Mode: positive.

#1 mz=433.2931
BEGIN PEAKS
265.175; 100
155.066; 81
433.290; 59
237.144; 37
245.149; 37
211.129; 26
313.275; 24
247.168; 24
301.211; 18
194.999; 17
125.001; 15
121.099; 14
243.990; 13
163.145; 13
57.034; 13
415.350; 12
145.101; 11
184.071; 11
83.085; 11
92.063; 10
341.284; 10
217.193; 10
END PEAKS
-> Tentative formulas, best first: C24H42NaO5+ (80% of fragment height). Low-mass fragments fit 145.101 C11H13+, 83.085 C6H11+, 57.034 C3H5O+.

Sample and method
Sample origin: Homo sapiens
Acquired on: 6545 Q-TOF LC/MS
Study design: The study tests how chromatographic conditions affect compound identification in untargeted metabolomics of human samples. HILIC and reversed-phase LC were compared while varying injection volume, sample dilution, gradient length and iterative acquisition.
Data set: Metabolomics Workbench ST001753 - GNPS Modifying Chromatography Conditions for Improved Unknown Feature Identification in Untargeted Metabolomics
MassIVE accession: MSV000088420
